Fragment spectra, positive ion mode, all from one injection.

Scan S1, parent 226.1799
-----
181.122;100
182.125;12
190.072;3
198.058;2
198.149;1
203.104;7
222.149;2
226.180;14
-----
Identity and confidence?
Ion formula probably C13H24NO2+. (p = 0.87).
Peaks:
- 226.180 precursor
- 181.122 C11H17O2+ loss of C2H7N

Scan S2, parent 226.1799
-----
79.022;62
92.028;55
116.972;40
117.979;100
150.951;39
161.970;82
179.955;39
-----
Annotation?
The ion is C13H24NO2+. A better scan would help confirm this. Some main peaks are unassigned, so the spectrum may be mixed.

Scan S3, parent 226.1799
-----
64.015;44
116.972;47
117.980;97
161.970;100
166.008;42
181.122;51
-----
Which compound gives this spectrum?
The ion is C13H24NO2+. A better scan would help confirm this. Some main peaks are unassigned, so the spectrum may be mixed.

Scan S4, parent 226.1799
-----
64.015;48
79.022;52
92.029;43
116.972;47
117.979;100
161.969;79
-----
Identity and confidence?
The ion is C13H24NO2+. A better scan would help confirm this. Some main peaks are unassigned, so the spectrum may be mixed.

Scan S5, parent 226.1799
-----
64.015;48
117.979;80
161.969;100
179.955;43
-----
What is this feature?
Ion formula probably C13H24NO2+. Some main peaks are unassigned, so the spectrum may be mixed.

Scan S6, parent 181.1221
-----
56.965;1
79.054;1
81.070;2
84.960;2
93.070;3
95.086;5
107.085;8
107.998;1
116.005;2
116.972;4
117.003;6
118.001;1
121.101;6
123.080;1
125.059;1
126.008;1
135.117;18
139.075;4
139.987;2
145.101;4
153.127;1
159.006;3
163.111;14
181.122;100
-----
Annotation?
[M+H]+ of C11H16O2; probably Dihydroactinidiolide, CC1(C)CCCC2(C)OC(=O)C=C12 or a near isomer. (p = 0.75).
Peaks:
- 181.122 precursor
- 163.111 C11H15O+ loss of H2O
- 153.127 C10H17O+ loss of CO
- 145.101 C11H13+ loss of 2 H2O
- 139.075 C8H11O2+ loss of C3H6
- 135.117 C10H15+ loss of CH2O2
- 125.059 C7H9O2+ loss of C4H8
- 123.080 C8H11O+ loss of C3H6O
- 121.101 C9H13+ loss of C2H4O2
- 107.085 C8H11+ loss of C3H6O2
- 95.086 C7H11+ loss of C4H6O2
- 93.070 C7H9+ loss of C4H8O2
- 81.070 C6H9+
- 79.054 C6H7+
Ranked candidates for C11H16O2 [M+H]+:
- Dihydroactinidiolide, CC1(C)CCCC2(C)OC(=O)C=C12 0.40
- not listed 0.60

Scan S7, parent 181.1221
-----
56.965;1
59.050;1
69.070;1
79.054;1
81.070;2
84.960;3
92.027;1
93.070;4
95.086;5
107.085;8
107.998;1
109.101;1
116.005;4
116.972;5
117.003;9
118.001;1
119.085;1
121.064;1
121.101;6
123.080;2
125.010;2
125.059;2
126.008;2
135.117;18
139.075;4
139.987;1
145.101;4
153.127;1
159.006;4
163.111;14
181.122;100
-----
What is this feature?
[M+H]+ of C11H16O2; probably Dihydroactinidiolide, CC1(C)CCCC2(C)OC(=O)C=C12 or a near isomer. Likely class: Benzofurans. (p = 0.75).
Peaks:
- 181.122 precursor
- 163.111 C11H15O+ loss of H2O
- 153.127 C10H17O+ loss of CO
- 145.101 C11H13+ loss of 2 H2O
- 139.075 C8H11O2+ loss of C3H6
- 135.117 C10H15+ loss of CH2O2
- 125.059 C7H9O2+ loss of C4H8
- 123.080 C8H11O+ loss of C3H6O
- 121.101 C9H13+ loss of C2H4O2
- 121.064 C8H9O+ loss of C3H8O
- 119.085 C9H11+ loss of C2H6O2
- 109.101 C8H13+ loss of C3H4O2
- 107.085 C8H11+ loss of C3H6O2
- 95.086 C7H11+ loss of C4H6O2
- 93.070 C7H9+ loss of C4H8O2
- 81.070 C6H9+
- 79.054 C6H7+
- 69.070 C5H9+
- 59.050 C3H7O+
Ranked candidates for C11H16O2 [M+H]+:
- Dihydroactinidiolide, CC1(C)CCCC2(C)OC(=O)C=C12 0.40
- not listed 0.60

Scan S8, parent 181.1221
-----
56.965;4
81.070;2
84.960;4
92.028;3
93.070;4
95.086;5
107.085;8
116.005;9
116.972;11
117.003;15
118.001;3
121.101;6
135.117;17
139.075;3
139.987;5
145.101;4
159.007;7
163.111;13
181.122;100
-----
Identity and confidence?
[M+H]+ of C11H16O2; a weak lead is Dihydroactinidiolide, CC1(C)CCCC2(C)OC(=O)C=C12 or something close to it. (p = 0.69).
Peaks:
- 181.122 precursor
- 163.111 C11H15O+ loss of H2O
- 145.101 C11H13+ loss of 2 H2O
- 139.075 C8H11O2+ loss of C3H6
- 135.117 C10H15+ loss of CH2O2
- 121.101 C9H13+ loss of C2H4O2
- 107.085 C8H11+ loss of C3H6O2
- 95.086 C7H11+ loss of C4H6O2
- 93.070 C7H9+ loss of C4H8O2
- 81.070 C6H9+
Ranked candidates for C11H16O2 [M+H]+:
- Dihydroactinidiolide, CC1(C)CCCC2(C)OC(=O)C=C12 0.35
- 3,4-dimethyl-1-oxaspiro[4.5]dec-3-en-2-one, CC1=C(C)C2(CCCCC2)OC1=O 0.04
- not listed 0.61

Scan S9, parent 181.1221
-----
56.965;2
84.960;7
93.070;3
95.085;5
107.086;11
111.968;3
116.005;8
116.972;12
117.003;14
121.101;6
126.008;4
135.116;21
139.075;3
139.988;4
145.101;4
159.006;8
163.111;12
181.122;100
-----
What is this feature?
[M+H]+ of C11H16O2; a weak lead is Dihydroactinidiolide, CC1(C)CCCC2(C)OC(=O)C=C12 or something close to it. (p = 0.69).
Peaks:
- 181.122 precursor
- 163.111 C11H15O+ loss of H2O
- 145.101 C11H13+ loss of 2 H2O
- 139.075 C8H11O2+ loss of C3H6
- 135.116 C10H15+ loss of CH2O2
- 121.101 C9H13+ loss of C2H4O2
- 107.086 C8H11+ loss of C3H6O2
- 95.085 C7H11+ loss of C4H6O2
- 93.070 C7H9+ loss of C4H8O2
Ranked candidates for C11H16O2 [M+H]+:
- Dihydroactinidiolide, CC1(C)CCCC2(C)OC(=O)C=C12 0.35
- 3,4-dimethyl-1-oxaspiro[4.5]dec-3-en-2-one, CC1=C(C)C2(CCCCC2)OC1=O 0.04
- not listed 0.61

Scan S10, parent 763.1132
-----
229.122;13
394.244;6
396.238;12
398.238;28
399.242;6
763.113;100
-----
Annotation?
The ion is C36H27O19+. A better scan would help confirm this.

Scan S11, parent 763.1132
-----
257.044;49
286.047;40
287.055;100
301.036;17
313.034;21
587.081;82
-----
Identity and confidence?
Likely formula C36H26O19 ([M+H]+, ion C36H27O19+). Likely class: Flavonoids. (p = 0.89).
Peaks:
- 587.081 C30H19O13+
- 313.034 C16H9O7+
- 287.055 C15H11O6+
- 286.047 C15H10O6+•
- 257.044 C14H9O5+

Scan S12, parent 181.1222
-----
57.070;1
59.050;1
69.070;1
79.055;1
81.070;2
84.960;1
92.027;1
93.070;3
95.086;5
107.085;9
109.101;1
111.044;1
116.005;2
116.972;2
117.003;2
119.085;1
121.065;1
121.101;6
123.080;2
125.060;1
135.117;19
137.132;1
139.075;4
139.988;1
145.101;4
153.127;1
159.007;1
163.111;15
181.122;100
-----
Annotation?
[M+H]+ of C11H16O2; probably Dihydroactinidiolide, CC1(C)CCCC2(C)OC(=O)C=C12 or a near isomer. Likely class: Benzofurans. (p = 0.77).
Peaks:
- 181.122 precursor
- 163.111 C11H15O+ loss of H2O
- 153.127 C10H17O+ loss of CO
- 145.101 C11H13+ loss of 2 H2O
- 139.075 C8H11O2+ loss of C3H6
- 135.117 C10H15+ loss of CH2O2
- 125.060 C7H9O2+ loss of C4H8
- 123.080 C8H11O+ loss of C3H6O
- 121.101 C9H13+ loss of C2H4O2
- 121.065 C8H9O+ loss of C3H8O
- 119.085 C9H11+ loss of C2H6O2
- 109.101 C8H13+ loss of C3H4O2
- 107.085 C8H11+ loss of C3H6O2
- 95.086 C7H11+ loss of C4H6O2
- 93.070 C7H9+ loss of C4H8O2
- 81.070 C6H9+
- 79.055 C6H7+
- 69.070 C5H9+
- 59.050 C3H7O+
Ranked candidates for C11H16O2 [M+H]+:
- Dihydroactinidiolide, CC1(C)CCCC2(C)OC(=O)C=C12 0.41
- not listed 0.59

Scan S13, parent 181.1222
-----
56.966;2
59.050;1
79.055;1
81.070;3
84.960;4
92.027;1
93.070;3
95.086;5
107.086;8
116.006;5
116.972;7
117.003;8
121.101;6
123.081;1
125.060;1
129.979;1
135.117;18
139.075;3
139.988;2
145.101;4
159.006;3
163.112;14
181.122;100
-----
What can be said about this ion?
[M+H]+ of C11H16O2; probably Dihydroactinidiolide, CC1(C)CCCC2(C)OC(=O)C=C12 or a near isomer. (p = 0.74).
Peaks:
- 181.122 precursor
- 163.112 C11H15O+ loss of H2O
- 145.101 C11H13+ loss of 2 H2O
- 139.075 C8H11O2+ loss of C3H6
- 135.117 C10H15+ loss of CH2O2
- 125.060 C7H9O2+ loss of C4H8
- 123.081 C8H11O+ loss of C3H6O
- 121.101 C9H13+ loss of C2H4O2
- 107.086 C8H11+ loss of C3H6O2
- 95.086 C7H11+ loss of C4H6O2
- 93.070 C7H9+ loss of C4H8O2
- 81.070 C6H9+
- 79.055 C6H7+
- 59.050 C3H7O+
Ranked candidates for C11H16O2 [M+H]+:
- Dihydroactinidiolide, CC1(C)CCCC2(C)OC(=O)C=C12 0.40
- not listed 0.60

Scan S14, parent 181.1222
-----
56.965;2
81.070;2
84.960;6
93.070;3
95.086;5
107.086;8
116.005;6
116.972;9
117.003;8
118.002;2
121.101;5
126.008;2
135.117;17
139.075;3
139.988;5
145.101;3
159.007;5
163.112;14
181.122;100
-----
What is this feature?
[M+H]+ of C11H16O2; probably Dihydroactinidiolide, CC1(C)CCCC2(C)OC(=O)C=C12 or a near isomer. (p = 0.72).
Peaks:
- 181.122 precursor
- 163.112 C11H15O+ loss of H2O
- 145.101 C11H13+ loss of 2 H2O
- 139.075 C8H11O2+ loss of C3H6
- 135.117 C10H15+ loss of CH2O2
- 121.101 C9H13+ loss of C2H4O2
- 107.086 C8H11+ loss of C3H6O2
- 95.086 C7H11+ loss of C4H6O2
- 93.070 C7H9+ loss of C4H8O2
- 81.070 C6H9+
Ranked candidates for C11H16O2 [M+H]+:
- Dihydroactinidiolide, CC1(C)CCCC2(C)OC(=O)C=C12 0.40
- not listed 0.60

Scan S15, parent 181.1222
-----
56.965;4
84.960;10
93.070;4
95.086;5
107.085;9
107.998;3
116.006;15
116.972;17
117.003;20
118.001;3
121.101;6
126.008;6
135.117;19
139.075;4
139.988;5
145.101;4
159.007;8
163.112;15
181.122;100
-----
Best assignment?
The ion is C11H17O2+.
